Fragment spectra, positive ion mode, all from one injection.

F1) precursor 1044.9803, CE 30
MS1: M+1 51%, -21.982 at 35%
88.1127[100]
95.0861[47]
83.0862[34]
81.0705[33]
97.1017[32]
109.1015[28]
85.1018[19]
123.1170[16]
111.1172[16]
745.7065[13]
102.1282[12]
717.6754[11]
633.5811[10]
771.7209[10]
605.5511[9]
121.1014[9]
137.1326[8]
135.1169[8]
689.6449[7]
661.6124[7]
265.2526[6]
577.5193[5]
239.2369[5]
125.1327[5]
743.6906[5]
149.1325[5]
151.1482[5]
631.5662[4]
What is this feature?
By mass alone: 137.1326 C10H17+, 135.1169 C10H15+, 125.1327 C9H17+, 123.1170 C9H15+, 121.1014 C9H13+, 111.1172 C8H15+, 109.1015 C8H13+, 102.1282 C6H16N+, 97.1017 C7H13+, 95.0861 C7H11+, 88.1127 C5H14N+, 85.1018 C6H13+, 83.0862 C6H11+, 81.0705 C6H9+. Elutes at 30.1 min.

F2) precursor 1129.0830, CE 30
102.1282[100]
85.1018[8] "C6H13+"
What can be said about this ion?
Ion formula probably C73H142NO6+. Likely class: Glycerolipids. Confidence 0.83. Elutes at 30.2 min.

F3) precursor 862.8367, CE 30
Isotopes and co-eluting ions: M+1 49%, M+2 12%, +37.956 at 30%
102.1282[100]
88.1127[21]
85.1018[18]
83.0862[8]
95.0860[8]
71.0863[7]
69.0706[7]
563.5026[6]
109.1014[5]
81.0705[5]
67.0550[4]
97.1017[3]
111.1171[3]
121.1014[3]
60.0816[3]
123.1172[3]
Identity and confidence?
By mass alone: 109.1014 C8H13+, 102.1282 C6H16N+, 95.0860 C7H11+, 88.1127 C5H14N+, 85.1018 C6H13+, 83.0862 C6H11+, 81.0705 C6H9+, 71.0863 C5H11+, 69.0706 C5H9+. Elutes at 30.2 min.

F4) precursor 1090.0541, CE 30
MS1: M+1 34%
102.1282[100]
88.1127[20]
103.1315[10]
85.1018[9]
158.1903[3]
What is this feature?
By mass alone: 102.1282 C6H16N+, 88.1127 C5H14N+, 85.1018 C6H13+. Elutes at 30.2 min.

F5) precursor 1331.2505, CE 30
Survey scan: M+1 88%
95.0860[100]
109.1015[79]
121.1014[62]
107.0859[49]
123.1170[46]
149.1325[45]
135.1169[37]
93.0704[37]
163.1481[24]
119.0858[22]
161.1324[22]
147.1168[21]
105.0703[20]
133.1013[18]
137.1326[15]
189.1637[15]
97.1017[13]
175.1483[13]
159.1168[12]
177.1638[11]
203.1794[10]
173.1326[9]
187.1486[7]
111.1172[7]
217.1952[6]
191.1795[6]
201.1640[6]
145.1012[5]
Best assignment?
By mass alone: 173.1326 C13H17+, 163.1481 C12H19+, 161.1324 C12H17+, 159.1168 C12H15+, 149.1325 C11H17+, 147.1168 C11H15+, 145.1012 C11H13+, 137.1326 C10H17+, 135.1169 C10H15+, 133.1013 C10H13+, 123.1170 C9H15+, 121.1014 C9H13+, 119.0858 C9H11+, 111.1172 C8H15+, 109.1015 C8H13+, 107.0859 C8H11+, 105.0703 C8H9+, 97.1017 C7H13+, 95.0860 C7H11+, 93.0704 C7H9+. Elutes at 30.2 min.

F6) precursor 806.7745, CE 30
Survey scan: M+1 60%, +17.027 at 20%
369.3514[100] "C27H45+"
147.1169[43] "C11H15+"
161.1324[41] "C12H17+"
135.1169[34] "C10H15+"
109.1016[33] "C8H13+"
95.0861[32] "C7H11+"
81.0705[27] "C6H9+"
83.0861[25] "C6H11+"
175.1482[23] "C13H19+"
149.1325[22] "C11H17+"
71.0862[19] "C5H11+"
97.1016[17] "C7H13+"
203.1795[16] "C15H23+"
215.1795[16] "C16H23+"
123.1171[16] "C9H15+"
121.1015[14] "C9H13+"
259.2419[13] "C19H31+"
111.1170[13] "C8H15+"
189.1637[11] "C14H21+"
233.2267[11] "C17H29+"
243.2102[11] "C18H27+"
163.1478[11] "C12H19+"
257.2266[10] "C19H29+"
85.1018[10] "C6H13+"
287.2733[10] "C21H35+"
273.2574[9] "C20H33+"
107.0859[9] "C8H11+"
69.0706[8] "C5H9+"
Annotation?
A weak lead: CE 28:2, C55H96O2, [M+NH4]+. Confidence 0.51. Elutes at 30.3 min.

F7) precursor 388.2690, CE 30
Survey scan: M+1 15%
88.1127[100]
102.1282[100]
74.0971[17]
60.0816[13]
85.1018[9] "C6H13+"
147.0651[2]
89.0602[2]
Best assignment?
Ion formula probably C20H38NO6+. Confidence 0.81. Elutes at 30.3 min.

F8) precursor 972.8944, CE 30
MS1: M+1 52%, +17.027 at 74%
88.1127[100]
102.1282[45]
85.1017[5] "C6H13+"
71.0862[2]
Which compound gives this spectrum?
Ion formula probably C62H118NO6+. Likely class: Glycerolipids. This scan alone may not settle the call. Confidence 0.84. Elutes at 30.3 min.

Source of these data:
Organism or sample type: Homo sapiens
MS platform: Thermo Q Exactive Orbitrap
Extract: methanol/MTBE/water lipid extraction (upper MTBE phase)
Material: pancreatic cancer cells
Strain: MiaPaCa-2
Sample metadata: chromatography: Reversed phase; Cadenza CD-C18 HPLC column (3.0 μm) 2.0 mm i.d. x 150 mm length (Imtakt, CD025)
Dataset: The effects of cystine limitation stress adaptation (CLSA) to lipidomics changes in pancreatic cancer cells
